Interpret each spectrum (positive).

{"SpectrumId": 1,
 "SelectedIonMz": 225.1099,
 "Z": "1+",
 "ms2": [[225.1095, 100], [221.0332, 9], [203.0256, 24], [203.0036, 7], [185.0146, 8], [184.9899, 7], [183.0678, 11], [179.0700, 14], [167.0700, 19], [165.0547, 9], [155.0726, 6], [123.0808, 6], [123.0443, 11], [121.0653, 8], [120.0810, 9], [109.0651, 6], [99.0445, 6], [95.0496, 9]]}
Low-mass fragments fit 120.0810 C8H10N+, 99.0445 C5H7O2+. Retention time: 0.9 min.

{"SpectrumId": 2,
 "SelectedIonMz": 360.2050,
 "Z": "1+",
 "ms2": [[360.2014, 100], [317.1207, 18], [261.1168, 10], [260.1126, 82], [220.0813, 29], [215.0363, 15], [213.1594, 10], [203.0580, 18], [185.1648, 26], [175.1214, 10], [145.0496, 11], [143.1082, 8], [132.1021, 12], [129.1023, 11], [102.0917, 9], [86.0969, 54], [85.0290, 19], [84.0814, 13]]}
Low-mass fragments fit 132.1021 C6H14NO2+, 129.1023 C6H13N2O+, 102.0917 C5H12NO+, 86.0969 C5H12N+, 85.0290 C4H5O2+, 84.0814 C5H10N+. Retention time: 0.9 min.

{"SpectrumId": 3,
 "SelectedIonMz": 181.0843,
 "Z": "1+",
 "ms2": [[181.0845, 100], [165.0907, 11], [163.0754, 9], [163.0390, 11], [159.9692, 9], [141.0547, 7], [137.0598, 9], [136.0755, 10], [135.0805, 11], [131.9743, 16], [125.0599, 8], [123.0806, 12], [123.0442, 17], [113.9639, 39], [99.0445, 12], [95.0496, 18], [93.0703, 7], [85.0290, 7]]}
Tentative composition C8H14NaO3+. The call may need more than this one scan. Retention time: 1.2 min.

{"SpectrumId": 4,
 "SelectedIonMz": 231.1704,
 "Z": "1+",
 "ms2": [[231.1704, 13, "C11H23N2O3+ precursor"], [215.0362, 2], [197.0801, 1], [186.0220, 2], [185.1647, 7, "C10H21N2O+ loss of CH2O2"], [132.1019, 12, "C6H14NO2+ loss of C5H9NO"], [130.1225, 1], [118.0863, 3], [118.0753, 1], [117.0742, 9], [116.0708, 10, "C5H10NO2+"], [99.0445, 1], [97.0652, 3], [87.1002, 10], [86.0970, 100, "C5H12N+"]]}
Likely formula C11H22N2O3 ([M+H]+, ion C11H23N2O3+). Class: Carboxylic acids and derivatives. (p = 1.00). Retention time: 1.0 min.
Ranked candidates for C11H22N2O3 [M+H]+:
- CCCCNCC(=O)NC(C(=O)O)C(C)C (0.30)
- Leucylvaline, CC(C)CC(N)C(=O)NC(C(=O)O)C(C)C (0.12)
- H-Ile-Val-OH, CCC(C)C(N)C(=O)NC(C(=O)O)C(C)C (0.07)
- Valylleucine, CC(C)CC(NC(=O)C(N)C(C)C)C(=O)O (0.04)
- none of these (0.47)

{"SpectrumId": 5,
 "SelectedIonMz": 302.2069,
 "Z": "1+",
 "ms2": [[286.1757, 8, "C13H24N3O4+ loss of CH4"], [233.1495, 15, "C10H21N2O4+ loss of C4H7N"], [227.1752, 8, "C12H23N2O2+ loss of C2H5NO2"], [213.1597, 8, "C11H21N2O2+ loss of C3H7NO2"], [199.1804, 28, "C11H23N2O+"], [198.1485, 8, "C11H20NO2+"], [189.1233, 12, "C8H17N2O3+"], [185.1647, 17, "C10H21N2O+"], [173.0920, 55, "C7H13N2O3+"], [145.0971, 56, "C6H13N2O2+"], [137.0598, 12, "C8H9O2+"], [132.1020, 16, "C6H14NO2+"], [127.0867, 11, "C6H11N2O+"], [116.0708, 13, "C5H10NO2+"], [110.0603, 8, "C6H8NO+"], [102.0917, 24, "C5H12NO+"], [100.0761, 27, "C5H10NO+"], [86.0970, 100, "C5H12N+"]]}
Likely formula C14H27N3O4 ([M+H]+, ion C14H28N3O4+). A better scan would help confirm this. (p = 0.82). Retention time: 1.1 min.

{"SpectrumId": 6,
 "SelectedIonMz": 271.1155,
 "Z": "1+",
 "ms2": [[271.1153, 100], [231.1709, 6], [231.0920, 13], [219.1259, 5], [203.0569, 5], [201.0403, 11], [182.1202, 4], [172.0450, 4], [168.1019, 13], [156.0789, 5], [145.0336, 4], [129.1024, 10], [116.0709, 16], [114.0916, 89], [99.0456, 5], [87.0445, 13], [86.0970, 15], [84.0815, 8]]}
Low-mass fragments fit 129.1024 C6H13N2O+, 116.0709 C5H10NO2+, 114.0916 C6H12NO+, 87.0445 C4H7O2+, 86.0970 C5H12N+, 84.0815 C5H10N+. Retention time: 1.2 min.

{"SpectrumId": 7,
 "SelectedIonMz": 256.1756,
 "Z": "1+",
 "ms2": [[240.1519, 11], [239.1487, 80, "C10H23O6+ loss of NH3"], [216.0539, 3], [195.1226, 5, "C8H19O5+ (*OCCOCCOCCOCCO)"], [177.1120, 10, "C8H17O4+ (*CCOCCOCCOCCO)"], [151.0964, 6, "C6H15O4+ (*OCCOCCOCCO)"], [134.0893, 6], [133.0859, 71, "C6H13O3+ (*CCOCCOCCO)"], [129.1021, 2], [123.1170, 2], [116.0704, 2], [114.0915, 2], [107.0707, 3], [95.0496, 2], [90.0634, 5], [89.0602, 100, "C4H9O2+ (*CCOCCO)"], [86.0970, 3], [84.0814, 3]]}
[M+NH4]+ of C10H22O6, probably pentaethylene glycol, OCCOCCOCCOCCOCCO. Class: Organooxygen compounds. (p = 0.90). Retention time: 1.1 min.
Ranked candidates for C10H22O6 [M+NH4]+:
- pentaethylene glycol, OCCOCCOCCOCCOCCO (0.90)
- none of these (0.10)

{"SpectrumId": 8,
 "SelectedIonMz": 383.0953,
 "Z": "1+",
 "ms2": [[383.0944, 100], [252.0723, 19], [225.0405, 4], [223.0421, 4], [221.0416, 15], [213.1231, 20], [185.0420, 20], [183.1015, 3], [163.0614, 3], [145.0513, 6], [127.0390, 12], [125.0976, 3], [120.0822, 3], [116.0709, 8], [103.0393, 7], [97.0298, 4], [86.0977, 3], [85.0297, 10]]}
Mass differences fit C6H10O5 to 221.0416. Low-mass fragments fit 145.0513 C7H5N4+, 127.0390 C6H7O3+, 116.0709 C5H10NO2+, 103.0393 C4H7O3+. Retention time: 1.0 min.

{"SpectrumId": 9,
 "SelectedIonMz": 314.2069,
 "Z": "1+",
 "ms2": [[314.2063, 15, "C15H28N3O4+ precursor"], [229.1546, 20, "C11H21N2O3+ loss of C4H7NO"], [216.1424, 14], [215.1390, 100, "C10H19N2O3+ loss of C5H9NO"], [199.1441, 6, "C10H19N2O2+"], [197.1284, 14, "C10H17N2O2+"], [185.0919, 11, "C8H13N2O3+"], [175.0965, 12, "C8H15O4+"], [173.1284, 8, "C8H17N2O2+"], [171.1493, 13, "C9H19N2O+"], [169.1358, 13], [157.0993, 18], [149.0596, 36, "C9H9O2+"], [116.0708, 40, "C5H10NO2+"], [114.0930, 7], [105.0351, 7], [87.0446, 44, "C4H7O2+"], [86.0969, 14, "C5H12N+"]]}
Likely formula C15H27N3O4 ([M+H]+, ion C15H28N3O4+). Class: Carboxylic acids and derivatives. (p = 0.81). Retention time: 1.1 min.
Ranked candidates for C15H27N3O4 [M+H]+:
- Val-Pro-Val, CC(C)C(N)C(=O)N1CCCC1C(=O)NC(C(=O)O)C(C)C (0.20)
- Val-Val-Pro, CC(C)C(N)C(=O)NC(C(=O)N1CCCC1C(=O)O)C(C)C (0.10)
- none of these (0.70)

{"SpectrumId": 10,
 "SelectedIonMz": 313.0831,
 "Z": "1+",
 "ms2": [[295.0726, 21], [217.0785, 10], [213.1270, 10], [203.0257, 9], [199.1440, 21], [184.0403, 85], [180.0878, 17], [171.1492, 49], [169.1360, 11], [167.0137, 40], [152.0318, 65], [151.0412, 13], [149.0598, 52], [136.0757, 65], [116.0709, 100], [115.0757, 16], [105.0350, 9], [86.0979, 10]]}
Mass differences fit H2O to 295.0726, C5H7NO3 to 184.0403. Low-mass fragments fit 116.0709 C5H10NO2+, 115.0757 C6H11O2+. Retention time: 0.9 min.

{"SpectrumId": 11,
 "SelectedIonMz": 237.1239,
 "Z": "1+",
 "ms2": [[221.0843, 7], [216.0581, 9], [206.1540, 8], [179.0706, 7, "C10H11O3+ loss of C2H6N2"], [167.0899, 14], [166.0863, 100, "C9H12NO2+ loss of C3H5NO"], [163.0755, 8, "C10H11O2+ loss of C2H6N2O"], [136.1120, 10, "C9H14N+"], [133.0860, 24], [129.1025, 10, "C6H13N2O+"], [127.0391, 7, "C6H7O3+"], [121.0842, 8], [120.0810, 83, "C8H10N+"], [91.0547, 23, "C7H7+"], [89.0603, 49], [87.0446, 10, "C4H7O2+"], [85.0290, 24, "C4H5O2+"], [84.0814, 14, "C5H10N+"]]}
Likely formula C12H16N2O3 ([M+H]+, ion C12H17N2O3+). Class: Carboxylic acids and derivatives. A better scan would help confirm this. (p = 0.86). Retention time: 1.2 min.
Ranked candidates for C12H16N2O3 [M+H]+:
- 2-[[2-(methylamino)acetyl]amino]-3-phenylpropanoic acid, CNCC(=O)NC(Cc1ccccc1)C(=O)O (in silico) (0.16)
- beta-Ala-Phe, NCCC(=O)NC(Cc1ccccc1)C(=O)O (0.03)
- none of these (0.81)

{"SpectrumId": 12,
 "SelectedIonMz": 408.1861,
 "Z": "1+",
 "ms2": [[249.1276, 1], [231.1166, 2], [230.1141, 1], [229.1070, 12, "C11H17O5+"], [213.1268, 1], [212.1004, 2], [211.0963, 17, "C11H15O4+"], [193.0859, 5, "C11H13O3+"], [181.0880, 2], [180.0891, 1], [168.0736, 11], [167.0702, 100, "C9H11O3+"], [149.0616, 1], [136.0771, 1], [134.0449, 2], [120.0810, 5], [85.0289, 2], [84.0458, 1]]}
Tentatively COc1cc(CC(O)CO)cc(OC)c1OC1OC(CO)C(O)C(O)C1O or a related isomer (C17H26O10, [M+NH4]+). (p = 0.53). Retention time: 0.9 min.
Ranked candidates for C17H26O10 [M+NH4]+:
- COc1cc(CC(O)CO)cc(OC)c1OC1OC(CO)C(O)C(O)C1O (0.53)
- Todatriol glucoside, COc1cc(CC(O)COC2OC(CO)C(O)C(O)C2O)cc(O)c1OC (0.10)
- COc1cc(CC(O)COC2OC(CO)C(O)C(O)C2O)cc(OC)c1O (0.06)
- none of these (0.31)

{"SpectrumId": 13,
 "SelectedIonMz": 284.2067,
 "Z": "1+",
 "ms2": [[284.2073, 3, "C12H30NO6+ precursor"], [241.1530, 2], [240.1521, 15], [239.1487, 100, "C10H23O6+ loss of C2H7N"], [195.1229, 3], [177.1119, 9], [173.0920, 10], [155.0811, 3], [152.0566, 4], [151.0964, 4], [143.1179, 3], [134.0894, 4], [133.0860, 52, "C6H13O3+"], [127.0868, 5], [116.0708, 17], [90.0636, 3], [89.0602, 59, "C4H9O2+"], [86.0970, 5]]}
Tentatively 3,6,9,12,15-Pentaoxaheptadecan-1-ol, CCOCCOCCOCCOCCOCCO (C12H26O6, [M+NH4]+). Class: Organooxygen compounds. (p = 0.53). Retention time: 1.1 min.
Ranked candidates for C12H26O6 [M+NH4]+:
- 3,6,9,12,15-Pentaoxaheptadecan-1-ol, CCOCCOCCOCCOCCOCCO (0.53)
- none of these (0.47)

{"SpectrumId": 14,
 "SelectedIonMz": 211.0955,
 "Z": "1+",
 "ms2": [[211.0945, 14, "C11H15O4+ precursor"], [193.0856, 3], [189.0438, 4], [181.0859, 12, "C10H13O3+ loss of CH2O"], [168.0738, 10], [167.0703, 100, "C9H11O3+ loss of C2H4O"], [151.0390, 5, "C8H7O3+ loss of C3H8O"], [149.0597, 23, "C9H9O2+ loss of C2H6O2"], [125.0599, 6, "C7H9O2+ loss of C4H6O2"], [123.0444, 3], [121.0651, 5, "C8H9O+ loss of C3H6O3"], [105.0339, 6, "C7H5O+"], [99.0445, 4], [95.0496, 4, "C6H7O+"], [93.0703, 4], [86.0970, 4], [85.0289, 3], [81.0341, 4, "C5H5O+"]]}
Tentative composition C11H15O4+. A better scan would help confirm this. (p = 0.80). Retention time: 0.9 min.

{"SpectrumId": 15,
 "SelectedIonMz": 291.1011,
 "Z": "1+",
 "ms2": [[291.1013, 6, "C11H19N2O5S+ precursor"], [274.0740, 3], [228.0686, 3], [182.0635, 2], [170.0810, 3], [164.0536, 1], [163.0619, 3], [162.0582, 40, "C6H12NO2S+"], [147.0272, 3], [146.0351, 8], [145.0318, 100, "C6H9O2S+"], [130.0500, 14, "C5H8NO3+"], [116.0531, 7, "C5H10NS+"], [102.0552, 1], [99.0267, 6, "C5H7S+"], [85.0482, 1], [84.0449, 28, "C4H6NO+"], [76.0221, 1]]}
Tentatively CC=CSCC(NC(=O)CCC(N)C(=O)O)C(=O)O (C11H18N2O5S, [M+H]+). Class: Carboxylic acids and derivatives. (p = 0.65). Retention time: 1.1 min.
Ranked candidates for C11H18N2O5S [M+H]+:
- CC=CSCC(NC(=O)CCC(N)C(=O)O)C(=O)O (0.65)
- none of these (0.35)

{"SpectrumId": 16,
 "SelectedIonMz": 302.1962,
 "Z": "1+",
 "ms2": [[302.1957, 53, "C15H28NO5+ precursor"], [227.1753, 7], [213.1593, 7], [199.1805, 24], [189.1235, 12], [185.1649, 16], [173.0921, 8], [159.1127, 11], [147.0441, 7, "C9H7O2+"], [145.0970, 11], [140.0341, 12, "C6H6NO3+"], [137.0598, 20, "C8H9O2+"], [132.1019, 11, "C6H14NO2+"], [123.1169, 20, "C9H15+"], [116.0708, 18, "C5H10NO2+"], [102.0917, 68, "C5H12NO+"], [101.0602, 7, "C5H9O2+"], [86.0970, 100, "C5H12N+"]]}
Tentative composition C15H28NO5+. Class: Carboxylic acids and derivatives. (p = 0.69). Retention time: 1.0 min.
Ranked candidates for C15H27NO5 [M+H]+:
- 9-[[(1S)-1-carboxy-3-methylbutyl]amino]-9-oxononanoic acid, CC(C)CC(NC(=O)CCCCCCCC(=O)O)C(=O)O (in silico) (0.11)
- none of these (0.89)

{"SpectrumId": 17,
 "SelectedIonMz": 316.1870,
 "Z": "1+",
 "ms2": [[316.1917, 27], [203.1027, 22, "C8H15N2O4+"], [203.0228, 17], [201.1232, 41, "C9H17N2O3+"], [200.1030, 37, "C8H14N3O3+"], [189.1234, 22, "C8H17N2O3+"], [187.0711, 43, "C7H11N2O4+"], [173.1285, 63, "C8H17N2O2+"], [159.0764, 53, "C6H11N2O3+"], [149.0617, 13], [143.1178, 15, "C7H15N2O+"], [141.0659, 50, "C6H9N2O2+"], [132.1020, 55, "C6H14NO2+"], [129.1025, 13, "C6H13N2O+"], [116.0709, 100, "C5H10NO2+"], [102.0555, 12, "C4H8NO2+"], [86.0970, 88, "C5H12N+"], [84.0450, 14, "C4H6NO+"]]}
Likely formula C14H25N3O5 ([M+H]+, ion C14H26N3O5+). (p = 0.80). Retention time: 0.9 min.
Ranked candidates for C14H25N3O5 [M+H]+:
- Leu-Ser-Pro, CC(C)CC(N)C(=O)NC(CO)C(=O)N1CCCC1C(=O)O (0.19)
- Ser-Leu-Pro, CC(C)CC(NC(=O)C(N)CO)C(=O)N1CCCC1C(=O)O (0.12)
- Ser-Ile-Pro, CCC(C)C(NC(=O)C(N)CO)C(=O)N1CCCC1C(=O)O (0.10)
- Ile-Ser-Pro, CCC(C)C(N)C(=O)NC(CO)C(=O)N1CCCC1C(=O)O (0.07)
- none of these (0.52)

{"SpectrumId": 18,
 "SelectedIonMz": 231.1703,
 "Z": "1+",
 "ms2": [[231.1701, 98, "C11H23N2O3+ precursor"], [213.1603, 3], [186.1684, 3], [185.1647, 27, "C10H21N2O+ loss of CH2O2"], [133.1054, 9], [132.1019, 100, "C6H14NO2+ loss of C5H9NO"], [117.0741, 2], [116.0708, 4], [87.1003, 7], [86.0969, 75, "C5H12N+"]]}
Likely formula C11H22N2O3 ([M+H]+, ion C11H23N2O3+). Class: Carboxylic acids and derivatives. (p = 0.98). Retention time: 1.2 min.
Ranked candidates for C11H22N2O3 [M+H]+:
- Valylleucine, CC(C)CC(NC(=O)C(N)C(C)C)C(=O)O (0.25)
- ValylIsoleucine, CCC(C)C(NC(=O)C(N)C(C)C)C(=O)O (0.11)
- Leucylvaline, CC(C)CC(N)C(=O)NC(C(=O)O)C(C)C (0.04)
- none of these (0.60)

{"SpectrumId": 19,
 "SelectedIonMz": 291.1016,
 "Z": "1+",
 "ms2": [[291.1038, 5, "C11H19N2O5S+ precursor"], [274.0734, 2], [228.0684, 3], [163.0618, 1], [162.0582, 20, "C6H12NO2S+"], [159.0767, 1], [147.0273, 3], [146.0352, 8], [145.0318, 100, "C6H9O2S+"], [139.0391, 2], [130.0499, 11, "C5H8NO3+"], [123.0439, 1], [116.0530, 2], [86.0969, 2], [84.0449, 22, "C4H6NO+"]]}
Tentatively CC=CSCC(NC(=O)CCC(N)C(=O)O)C(=O)O (C11H18N2O5S, [M+H]+). Class: Carboxylic acids and derivatives. (p = 0.64). Retention time: 1.0 min.
Ranked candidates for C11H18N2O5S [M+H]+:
- CC=CSCC(NC(=O)CCC(N)C(=O)O)C(=O)O (0.64)
- none of these (0.36)

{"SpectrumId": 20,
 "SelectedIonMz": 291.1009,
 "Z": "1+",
 "ms2": [[291.1006, 6, "C11H19N2O5S+ precursor"], [274.0739, 3], [228.0687, 3], [182.0635, 2], [170.0810, 4], [164.0536, 1], [163.0617, 4], [162.0582, 47, "C6H12NO2S+"], [147.0273, 3], [146.0352, 8], [145.0318, 100, "C6H9O2S+"], [130.0500, 14, "C5H8NO3+"], [116.0531, 8, "C5H10NS+"], [99.0267, 6, "C5H7S+"], [85.0482, 1], [84.0449, 27, "C4H6NO+"], [76.0222, 1]]}
Tentatively CC=CSCC(NC(=O)CCC(N)C(=O)O)C(=O)O (C11H18N2O5S, [M+H]+). Class: Carboxylic acids and derivatives. (p = 0.65). Retention time: 1.2 min.
Ranked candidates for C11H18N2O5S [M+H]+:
- CC=CSCC(NC(=O)CCC(N)C(=O)O)C(=O)O (0.65)
- none of these (0.35)

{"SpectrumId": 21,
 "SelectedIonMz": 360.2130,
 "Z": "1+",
 "ms2": [[247.1290, 6, "C10H19N2O5+"], [227.1754, 15, "C12H23N2O2+"], [203.1027, 4, "C8H15N2O4+"], [200.1839, 6], [199.1805, 41, "C11H23N2O+"], [199.0604, 4, "C9H11O5+"], [185.1646, 3], [181.0495, 8, "C9H9O4+"], [163.0389, 7, "C9H7O3+"], [155.0725, 4], [145.0496, 3], [140.0706, 5, "C7H10NO2+"], [140.0470, 4], [132.1020, 8, "C6H14NO2+"], [116.0709, 3], [87.1012, 6], [86.0970, 100, "C5H12N+"], [85.0290, 5, "C4H5O2+"]]}
Tentative composition C16H30N3O6+. The call may need more than this one scan. (p = 0.56). Retention time: 1.1 min.

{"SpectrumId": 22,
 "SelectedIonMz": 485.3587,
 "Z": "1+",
 "ms2": [[485.3584, 100, "C26H49N2O6+ precursor"], [441.1441, 5], [399.1286, 3], [385.2768, 9], [347.0662, 5], [302.1965, 10, "C15H28NO5+"], [231.1735, 5], [202.1075, 10, "C9H16NO4+"], [185.1758, 5], [184.1696, 47, "C11H22NO+"], [145.0512, 3], [129.1038, 4], [128.1087, 5], [123.1185, 5], [103.0963, 6], [102.0917, 84, "C5H12NO+"], [86.0979, 4], [84.0815, 11, "C5H10N+"]]}
Tentatively CC1(C)CC(OC(=O)CCC(=O)OC2CC(C)(C)N(CCO)C(C)(C)C2)CC(C)(C)N1CCO or a related isomer (C26H48N2O6, [M+H]+). A better scan would help confirm this. (p = 0.51). Retention time: 1.2 min.
Ranked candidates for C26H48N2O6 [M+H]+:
- CC1(C)CC(OC(=O)CCC(=O)OC2CC(C)(C)N(CCO)C(C)(C)C2)CC(C)(C)N1CCO (0.36)
- CCON1C(C)(C)CC(OC(=O)CCC(=O)OC2CC(C)(C)N(OCC)C(C)(C)C2)CC1(C)C (0.03)
- CC1(C)CC(O)CC(C)(C)N1CCOC(=O)CCC(=O)OC1CC(C)(C)N(CCO)C(C)(C)C1 (in silico) (0.03)
- CC(O)N1C(C)(C)CC(OC(=O)CCC(=O)OC2CC(C)(C)N(C(C)O)C(C)(C)C2)CC1(C)C (0.03)
- none of these (0.55)

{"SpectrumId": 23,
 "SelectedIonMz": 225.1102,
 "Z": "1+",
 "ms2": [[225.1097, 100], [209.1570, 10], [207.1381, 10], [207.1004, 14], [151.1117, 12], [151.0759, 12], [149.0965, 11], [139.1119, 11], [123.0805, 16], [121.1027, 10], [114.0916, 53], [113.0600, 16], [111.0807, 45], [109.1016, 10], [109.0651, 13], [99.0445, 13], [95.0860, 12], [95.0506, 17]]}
Mass differences fit H2O to 207.1004. Low-mass fragments fit 151.1117 C10H15O+, 151.0759 C9H11O2+, 139.1119 C9H15O+, 114.0916 C6H12NO+, 113.0600 C6H9O2+, 111.0807 C7H11O+, 109.1016 C8H13+, 99.0445 C5H7O2+, 95.0860 C7H11+. Retention time: 1.2 min.

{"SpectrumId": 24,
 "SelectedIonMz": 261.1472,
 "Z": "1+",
 "ms2": [[245.1215, 1], [244.1177, 10, "C11H18NO5+ loss of NH3"], [243.1338, 2], [199.1159, 2], [198.1125, 14, "C10H16NO3+ loss of CH5NO2"], [197.1286, 1], [170.1173, 3], [150.0585, 3], [148.0604, 2], [133.1054, 4], [132.1020, 50, "C6H14NO2+"], [130.0500, 12, "C5H8NO3+"], [102.0553, 2], [87.1002, 5], [86.0970, 100, "C5H12N+"], [85.0483, 1], [84.0450, 21, "C4H6NO+"]]}
Tentatively gamma-Glutamylleucine, CC(C)CC(NC(=O)CCC(N)C(=O)O)C(=O)O or a related isomer (C11H20N2O5, [M+H]+). (p = 0.66). Retention time: 1.1 min.
Ranked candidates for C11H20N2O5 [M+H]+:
- gamma-Glutamylleucine, CC(C)CC(NC(=O)CCC(N)C(=O)O)C(=O)O (0.38)
- gamma-Glu-Ile, CCC(C)C(NC(=O)CCC(N)C(=O)O)C(=O)O (0.11)
- 2-[[(4S)-4-amino-4-carboxybutanoyl]amino]hexanoic acid, CCCCC(NC(=O)CCC(N)C(=O)O)C(=O)O (0.03)
- none of these (0.48)

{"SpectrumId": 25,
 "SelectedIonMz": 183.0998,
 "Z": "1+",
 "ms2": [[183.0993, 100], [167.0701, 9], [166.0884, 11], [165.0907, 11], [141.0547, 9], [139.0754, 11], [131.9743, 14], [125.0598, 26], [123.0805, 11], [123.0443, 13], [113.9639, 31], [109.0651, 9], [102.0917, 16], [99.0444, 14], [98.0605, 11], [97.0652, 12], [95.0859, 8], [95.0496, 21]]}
Low-mass fragments fit 141.0547 C7H9O3+, 125.0598 C7H9O2+, 123.0805 C8H11O+, 123.0443 C7H7O2+, 109.0651 C7H9O+, 102.0917 C5H12NO+. Retention time: 0.9 min.

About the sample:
Listed for the study as a whole: Homo sapiens, environmental samples
Instrument: Orbitrap (Q-Exactive)
Study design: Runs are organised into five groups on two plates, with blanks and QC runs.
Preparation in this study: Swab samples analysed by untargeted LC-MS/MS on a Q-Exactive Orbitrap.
Material: swab
